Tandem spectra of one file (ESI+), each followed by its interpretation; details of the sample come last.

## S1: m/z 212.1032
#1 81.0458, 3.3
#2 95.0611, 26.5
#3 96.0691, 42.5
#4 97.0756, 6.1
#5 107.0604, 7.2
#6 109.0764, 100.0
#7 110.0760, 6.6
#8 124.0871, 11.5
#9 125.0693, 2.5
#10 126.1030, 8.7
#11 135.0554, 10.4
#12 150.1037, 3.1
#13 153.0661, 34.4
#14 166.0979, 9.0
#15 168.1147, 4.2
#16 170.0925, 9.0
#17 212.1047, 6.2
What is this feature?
[M+H]+ of C9H13N3O3, probably N-Acetyl-3-methylhistidine, CC(=O)NC(Cc1cncn1C)C(=O)O. Likely class: Carboxylic acids and derivatives. It comes off at 14 s.
Annotated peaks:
- m/z 95.0611 C5H7N2+ loss of C4H7NO3
- m/z 97.0756 C5H9N2+ loss of C4H5NO3
- m/z 107.0604 C6H7N2+ loss of C3H7NO3
- m/z 109.0764 C6H9N2+ loss of C3H5NO3
- m/z 124.0871 C6H10N3+ loss of C3H4O3
- m/z 126.1030 C6H12N3+ loss of C3H2O3
- m/z 135.0554 C7H7N2O+ loss of C2H7NO2
- m/z 153.0661 C7H9N2O2+ loss of C2H5NO
- m/z 166.0979 C8H12N3O+ loss of CH2O2
- m/z 168.1147 C8H14N3O+ loss of CO2
- m/z 170.0925 C7H12N3O2+ loss of C2H2O
- m/z 212.1047 precursor
Chance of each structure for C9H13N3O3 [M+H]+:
- 0.78 N-Acetyl-3-methylhistidine, CC(=O)NC(Cc1cncn1C)C(=O)O
- 0.03 N-Acetyl-1-methyl-histidine, CC(=O)NC(Cc1cn(C)cn1)C(=O)O
- 0.19 not listed

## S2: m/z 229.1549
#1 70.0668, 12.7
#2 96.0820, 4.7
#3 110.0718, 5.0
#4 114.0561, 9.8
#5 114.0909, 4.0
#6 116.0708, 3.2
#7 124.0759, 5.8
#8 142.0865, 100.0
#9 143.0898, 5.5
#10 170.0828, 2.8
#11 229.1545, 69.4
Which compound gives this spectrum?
Tentatively Tmap, CC(C(=O)N1CCCC1C(=O)[O-])[N+](C)(C)C (C11H21N2O3, [M]+). It comes off at 25 s.
Annotated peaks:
- m/z 96.0820 C6H10N+ loss of C5H11NO3
- m/z 114.0561 C5H8NO2+ loss of C6H13NO
- m/z 124.0759 C7H10NO+ loss of C4H11NO2
- m/z 142.0865 C7H12NO2+ loss of C4H9NO
- m/z 229.1545 precursor
Chance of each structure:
- 0.69 Tmap, CC(C(=O)N1CCCC1C(=O)[O-])[N+](C)(C)C as [M]+
- 0.03 C[N+](C)(C)CCC(=O)N1CCCC1C(=O)O as [M]+ (in silico)
- 0.28 not listed

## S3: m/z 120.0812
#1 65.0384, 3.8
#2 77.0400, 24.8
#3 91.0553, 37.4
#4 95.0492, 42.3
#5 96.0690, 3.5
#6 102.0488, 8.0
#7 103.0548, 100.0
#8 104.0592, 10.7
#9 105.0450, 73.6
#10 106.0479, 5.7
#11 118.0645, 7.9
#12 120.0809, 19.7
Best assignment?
Ion formula C8H10N+; adduct and structure open. Possibly formed in the source. It comes off at 27 s.

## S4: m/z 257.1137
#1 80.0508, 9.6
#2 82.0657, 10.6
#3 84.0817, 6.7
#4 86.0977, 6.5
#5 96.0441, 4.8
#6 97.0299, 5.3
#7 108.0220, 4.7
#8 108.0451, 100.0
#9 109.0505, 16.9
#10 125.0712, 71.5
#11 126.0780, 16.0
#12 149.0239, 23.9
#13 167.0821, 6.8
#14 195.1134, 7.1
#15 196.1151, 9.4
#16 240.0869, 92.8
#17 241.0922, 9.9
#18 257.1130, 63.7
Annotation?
Tentatively 1-(beta-Ribofuranosyl)-1,4-dihydronicotinamide, NC(=O)C1=CN(C2OC(CO)C(O)C2O)C=CC1 (C11H16N2O5, [M+H]+). It comes off at 27 s.
Annotated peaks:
- m/z 80.0508 C5H6N+ loss of C6H11NO5
- m/z 82.0657 C5H8N+ loss of C6H9NO5
- m/z 84.0817 C5H10N+ loss of C6H7NO5
- m/z 86.0977 C5H12N+ loss of C6H5NO5
- m/z 96.0441 C5H6NO+ loss of C6H11NO4
- m/z 108.0451 C6H6NO+ loss of C5H11NO4
- m/z 125.0712 C6H9N2O+ loss of C5H8O4
- m/z 149.0239 C8H5O3+ loss of C3H12N2O2
- m/z 167.0821 C8H11N2O2+ loss of C3H6O3
- m/z 195.1134 C10H15N2O2+ loss of CH2O3
- m/z 240.0869 C11H14NO5+ loss of NH3
- m/z 257.1130 precursor
Chance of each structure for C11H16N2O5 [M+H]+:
- 0.56 1-(beta-Ribofuranosyl)-1,4-dihydronicotinamide, NC(=O)C1=CN(C2OC(CO)C(O)C2O)C=CC1
- 0.03 NC(=O)C1=CN(C2(O)COC(CO)C2O)C=CC1
- 0.41 not listed

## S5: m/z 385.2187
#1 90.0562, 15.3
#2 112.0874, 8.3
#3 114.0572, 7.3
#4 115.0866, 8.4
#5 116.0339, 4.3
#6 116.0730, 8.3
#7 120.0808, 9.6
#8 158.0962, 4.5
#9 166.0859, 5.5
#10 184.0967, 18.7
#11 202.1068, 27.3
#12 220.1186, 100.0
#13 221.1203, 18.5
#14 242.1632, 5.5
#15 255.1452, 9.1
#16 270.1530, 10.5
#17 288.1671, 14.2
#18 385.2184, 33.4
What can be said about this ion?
Low-mass fragments fit 120.0808 C8H10N+, 115.0866 C5H11N2O+, 112.0874 C5H10N3+. It comes off at 34 s.

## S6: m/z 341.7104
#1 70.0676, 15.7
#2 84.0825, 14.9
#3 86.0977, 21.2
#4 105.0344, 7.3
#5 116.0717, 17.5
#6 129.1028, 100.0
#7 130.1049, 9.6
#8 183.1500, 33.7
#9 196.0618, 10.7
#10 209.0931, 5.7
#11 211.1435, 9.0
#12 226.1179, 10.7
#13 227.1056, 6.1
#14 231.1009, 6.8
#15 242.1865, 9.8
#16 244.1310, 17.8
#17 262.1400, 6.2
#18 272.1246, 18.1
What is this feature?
Low-mass fragments fit 129.1028 C6H13N2O+, 116.0717 C5H10NO2+. It comes off at 195 s.

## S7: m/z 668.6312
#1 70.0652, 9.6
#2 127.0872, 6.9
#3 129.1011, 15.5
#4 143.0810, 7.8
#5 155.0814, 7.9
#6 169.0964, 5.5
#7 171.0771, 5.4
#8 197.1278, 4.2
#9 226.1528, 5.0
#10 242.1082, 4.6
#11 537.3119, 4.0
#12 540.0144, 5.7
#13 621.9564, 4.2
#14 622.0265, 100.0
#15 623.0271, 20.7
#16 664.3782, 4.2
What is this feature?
Low-mass fragments fit 171.0771 C7H11N2O3+, 127.0872 C6H11N2O+, 70.0652 C4H8N+. It comes off at 229 s.

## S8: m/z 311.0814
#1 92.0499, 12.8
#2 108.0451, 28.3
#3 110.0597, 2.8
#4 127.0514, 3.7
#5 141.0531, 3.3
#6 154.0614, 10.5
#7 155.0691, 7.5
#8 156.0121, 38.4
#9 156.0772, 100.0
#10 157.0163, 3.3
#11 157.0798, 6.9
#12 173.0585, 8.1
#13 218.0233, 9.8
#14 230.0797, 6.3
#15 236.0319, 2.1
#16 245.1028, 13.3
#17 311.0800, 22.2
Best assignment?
[M+H]+ of C12H14N4O4S, probably Sulfadimethoxine, COc1cc(NS(=O)(=O)c2ccc(N)cc2)nc(OC)n1. It comes off at 261 s.
Annotated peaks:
- m/z 92.0499 C6H6N+
- m/z 108.0451 C6H6NO+
- m/z 154.0614 C6H8N3O2+ loss of C6H7NO2S
- m/z 156.0121 C6H6NO2S+ loss of C6H9N3O2
- m/z 156.0772 C6H10N3O2+ loss of C6H5NO2S
- m/z 218.0233 C6H8N3O4S+ loss of C6H7N
- m/z 311.0800 precursor
Chance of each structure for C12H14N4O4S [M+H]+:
- 0.79 Sulfadimethoxine, COc1cc(NS(=O)(=O)c2ccc(N)cc2)nc(OC)n1
- 0.09 sulphamoprine, COc1cc(OC)nc(NS(=O)(=O)c2ccc(N)cc2)n1
- 0.05 Sulfadoxine, COc1ncnc(NS(=O)(=O)c2ccc(N)cc2)c1OC
- 0.07 not listed

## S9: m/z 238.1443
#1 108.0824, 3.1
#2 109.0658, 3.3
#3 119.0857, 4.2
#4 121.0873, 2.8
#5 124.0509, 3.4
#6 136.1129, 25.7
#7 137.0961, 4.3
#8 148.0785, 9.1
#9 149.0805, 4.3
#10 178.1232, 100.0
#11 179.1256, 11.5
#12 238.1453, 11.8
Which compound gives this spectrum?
Ion C13H20NO3+, likely [M+H]+ of C13H19NO3; structure open. It comes off at 324 s.
Annotated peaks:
- m/z 119.0857 C9H11+ loss of C4H9NO3
- m/z 136.1129 C9H14N+ loss of C4H6O3
- m/z 137.0961 C9H13O+ loss of C4H7NO2
- m/z 178.1232 C11H16NO+ loss of C2H4O2
- m/z 238.1453 precursor

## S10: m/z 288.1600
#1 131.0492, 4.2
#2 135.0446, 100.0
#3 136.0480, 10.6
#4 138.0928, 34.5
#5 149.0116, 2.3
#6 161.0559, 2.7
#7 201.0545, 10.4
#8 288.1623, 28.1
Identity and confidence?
Ion C17H22NO3+, likely [M+H]+ of C17H21NO3; structure open. Likely class: Benzodioxoles. This scan alone may not settle the call. It comes off at 359 s.
Annotated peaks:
- m/z 131.0492 C9H7O+ loss of C8H15NO2
- m/z 135.0446 C8H7O2+ loss of C9H15NO
- m/z 138.0928 C8H12NO+ loss of C9H10O2
- m/z 288.1623 precursor

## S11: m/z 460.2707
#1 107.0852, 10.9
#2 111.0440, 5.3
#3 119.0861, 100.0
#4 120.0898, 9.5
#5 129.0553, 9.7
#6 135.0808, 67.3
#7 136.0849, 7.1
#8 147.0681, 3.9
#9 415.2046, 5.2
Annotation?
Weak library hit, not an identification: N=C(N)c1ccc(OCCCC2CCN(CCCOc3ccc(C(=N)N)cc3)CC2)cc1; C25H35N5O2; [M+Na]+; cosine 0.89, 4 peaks. Low-mass fragments fit 129.0553 C6H9O3+, 119.0861 C9H11+. It comes off at 378 s.

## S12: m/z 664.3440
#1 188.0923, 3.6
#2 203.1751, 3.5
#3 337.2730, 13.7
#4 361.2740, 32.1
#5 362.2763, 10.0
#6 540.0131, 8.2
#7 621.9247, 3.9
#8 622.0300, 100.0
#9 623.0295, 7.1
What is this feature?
Ion formula probably C31H55NO12P+. This scan alone may not settle the call. Some main peaks are unassigned, so the spectrum may be mixed. It comes off at 395 s.

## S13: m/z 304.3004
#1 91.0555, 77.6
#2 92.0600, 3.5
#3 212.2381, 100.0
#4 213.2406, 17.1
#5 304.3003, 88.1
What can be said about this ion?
Likely Benzododecinium, CCCCCCCCCCCC[N+](C)(C)Cc1ccccc1 or a close isomer (C21H38N, [M]+). Likely class: Benzene and substituted derivatives. This scan alone may not settle the call. It comes off at 415 s.
Annotated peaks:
- m/z 91.0555 C7H7+
- m/z 212.2381 C14H30N+ loss of C7H8
- m/z 304.3003 precursor
Chance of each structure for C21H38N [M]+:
- 0.90 Benzododecinium, CCCCCCCCCCCC[N+](C)(C)Cc1ccccc1
- 0.10 not listed

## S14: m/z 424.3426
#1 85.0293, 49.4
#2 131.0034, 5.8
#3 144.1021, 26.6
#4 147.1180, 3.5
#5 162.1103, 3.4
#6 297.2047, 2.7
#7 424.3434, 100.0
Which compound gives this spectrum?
Ion formula C25H46NO4+; adduct and structure open. Likely class: Fatty Acyls. It comes off at 431 s.
Annotated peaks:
- m/z 85.0293 C4H5O2+
- m/z 144.1021 C7H14NO2+
- m/z 147.1180 C11H15+
- m/z 424.3434 precursor

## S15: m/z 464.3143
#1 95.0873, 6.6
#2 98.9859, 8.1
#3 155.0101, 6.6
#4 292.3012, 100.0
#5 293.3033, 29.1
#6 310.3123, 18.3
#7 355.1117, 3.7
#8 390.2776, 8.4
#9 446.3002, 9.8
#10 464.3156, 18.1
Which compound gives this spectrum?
Ion C23H47NO6P+, likely [M+H]+ of C23H46NO6P; structure open. Likely class: Glycerophospholipids. This scan alone may not settle the call. It comes off at 440 s.
Annotated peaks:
- m/z 292.3012 C20H38N+ loss of C3H9O6P
- m/z 310.3123 C20H40NO+ loss of C3H7O5P
- m/z 390.2776 C20H41NO4P+ loss of C3H6O2
- m/z 464.3156 precursor
Chance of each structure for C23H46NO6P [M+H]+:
- 0.12 CCCCCC=CCC=CCCCCCCCCNCCOP(=O)(O)OCC(O)CO (in silico)
- 0.88 not listed

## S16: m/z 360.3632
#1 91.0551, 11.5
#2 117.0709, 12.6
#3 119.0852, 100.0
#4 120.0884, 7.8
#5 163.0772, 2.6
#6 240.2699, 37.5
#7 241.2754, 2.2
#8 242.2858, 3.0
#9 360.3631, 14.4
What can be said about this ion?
Ion formula C25H46N+; adduct and structure open. This scan alone may not settle the call. It comes off at 478 s.
Annotated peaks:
- m/z 91.0551 C7H7+
- m/z 117.0709 C9H9+
- m/z 119.0852 C9H11+
- m/z 240.2699 C16H34N+ loss of C9H12
- m/z 360.3631 precursor

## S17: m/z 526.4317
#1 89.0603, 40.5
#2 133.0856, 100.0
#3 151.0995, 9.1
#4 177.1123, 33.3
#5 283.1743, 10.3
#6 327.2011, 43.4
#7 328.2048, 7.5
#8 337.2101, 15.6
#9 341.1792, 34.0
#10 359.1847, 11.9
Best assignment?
Ion C27H60NO8+, likely [M+NH4]+ of C27H56O8; structure open. Likely class: Organooxygen compounds. This scan alone may not settle the call. It comes off at 489 s.
Annotated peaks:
- m/z 327.2011 C14H31O8+ loss of C13H29N
Chance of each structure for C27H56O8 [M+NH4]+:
- 0.15 CCCCCCCCCCCCCOCCOCCOCCOCCOCCOCCOCCO
- 0.08 CCCCCCCCCCCC(C)OCCOCCOCCOCCOCCOCCOCCO (in silico)
- 0.77 not listed

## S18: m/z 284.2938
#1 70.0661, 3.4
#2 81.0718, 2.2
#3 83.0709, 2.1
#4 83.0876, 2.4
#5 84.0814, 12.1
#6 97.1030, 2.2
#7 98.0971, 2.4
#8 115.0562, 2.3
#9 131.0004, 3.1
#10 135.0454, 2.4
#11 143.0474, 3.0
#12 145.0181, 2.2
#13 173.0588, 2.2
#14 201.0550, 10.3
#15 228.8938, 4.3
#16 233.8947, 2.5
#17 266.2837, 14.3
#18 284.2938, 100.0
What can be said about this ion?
Neutral losses: H2O to 266.2837. Low-mass fragments fit 98.0971 C6H12N+, 84.0814 C5H10N+, 70.0661 C4H8N+. Commonly read as 84.0814 (lysine or pipecolate immonium), 70.0661 (proline immonium), though other structures fit. It comes off at 587 s.

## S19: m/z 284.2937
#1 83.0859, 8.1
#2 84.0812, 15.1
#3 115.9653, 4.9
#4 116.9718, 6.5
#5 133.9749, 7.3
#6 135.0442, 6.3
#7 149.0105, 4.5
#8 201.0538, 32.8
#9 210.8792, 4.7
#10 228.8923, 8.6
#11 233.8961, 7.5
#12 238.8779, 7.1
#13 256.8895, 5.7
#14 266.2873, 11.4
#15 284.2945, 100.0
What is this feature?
Ion formula C18H38NO+; adduct and structure open. This scan alone may not settle the call. It comes off at 589 s.

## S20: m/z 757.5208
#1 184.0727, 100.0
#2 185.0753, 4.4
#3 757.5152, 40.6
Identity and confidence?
Ion formula probably C41H75NO9P+. The selected precursor is its M+1 isotope peak. It comes off at 594 s.

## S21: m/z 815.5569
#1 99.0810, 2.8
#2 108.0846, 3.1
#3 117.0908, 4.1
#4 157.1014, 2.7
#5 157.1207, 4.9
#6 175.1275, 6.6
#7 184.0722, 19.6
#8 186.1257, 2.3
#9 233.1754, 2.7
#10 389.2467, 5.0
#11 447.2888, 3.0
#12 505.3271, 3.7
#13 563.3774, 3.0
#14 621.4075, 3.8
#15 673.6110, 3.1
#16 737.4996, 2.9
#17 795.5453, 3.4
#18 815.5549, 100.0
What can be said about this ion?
Low-mass fragments fit 157.1014 C12H13+, 99.0810 C6H11O+. It comes off at 616 s.

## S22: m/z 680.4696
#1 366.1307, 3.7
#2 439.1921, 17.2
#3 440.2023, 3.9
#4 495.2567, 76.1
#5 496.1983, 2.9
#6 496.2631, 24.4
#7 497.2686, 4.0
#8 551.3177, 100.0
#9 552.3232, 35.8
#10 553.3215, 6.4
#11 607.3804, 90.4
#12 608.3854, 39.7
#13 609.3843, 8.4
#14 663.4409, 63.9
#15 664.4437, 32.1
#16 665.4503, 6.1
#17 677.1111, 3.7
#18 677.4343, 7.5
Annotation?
Formula candidates: C45H62NO4+ 0.66. The first would be C45H58O4 as [M+NH4]+. If C45H62NO4+: fragments: 663.4409 C45H59O4+, 607.3804 C41H51O4+, 551.3177 C37H43O4+, 495.2567 C33H35O4+, 439.1921 C29H27O4+. It comes off at 709 s.

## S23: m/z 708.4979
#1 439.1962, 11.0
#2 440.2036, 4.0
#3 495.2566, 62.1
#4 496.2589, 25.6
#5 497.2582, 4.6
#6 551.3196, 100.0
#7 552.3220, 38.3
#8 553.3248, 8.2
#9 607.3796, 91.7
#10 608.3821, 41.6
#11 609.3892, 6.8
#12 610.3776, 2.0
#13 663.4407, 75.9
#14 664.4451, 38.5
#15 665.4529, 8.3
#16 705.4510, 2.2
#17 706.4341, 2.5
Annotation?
Formula candidates: C47H66NO4+ 0.08. Neutral losses: C2H7N to 663.4407. It comes off at 710 s.

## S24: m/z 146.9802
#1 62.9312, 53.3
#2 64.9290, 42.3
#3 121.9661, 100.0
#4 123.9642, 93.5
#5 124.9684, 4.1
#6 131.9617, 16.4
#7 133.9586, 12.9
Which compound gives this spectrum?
Likely inorganic or metal-containing ion. It comes off at 787 s.

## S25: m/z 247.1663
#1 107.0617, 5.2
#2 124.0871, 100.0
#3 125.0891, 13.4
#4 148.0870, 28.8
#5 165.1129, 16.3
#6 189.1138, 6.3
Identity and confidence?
Ion formula probably C12H19N6+. It comes off at 787 s.
Annotated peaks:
- m/z 107.0617 C6H7N2+ loss of C6H12N4
- m/z 124.0871 C6H10N3+ loss of C6H9N3
- m/z 148.0870 C8H10N3+ loss of C4H9N3
- m/z 189.1138 C10H13N4+ loss of C2H6N2

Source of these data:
Source given for the study: food metagenome
Instrument: maXis
Preparation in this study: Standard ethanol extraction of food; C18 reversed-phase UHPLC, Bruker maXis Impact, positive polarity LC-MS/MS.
Extract: ethanol
Method: C18 RP-UHPLC, positive polarity, maXis Impact
Material: food
Food item: duck Confit breast, medium rare
Data set: GFOP - Food - Plate9 complex
MassIVE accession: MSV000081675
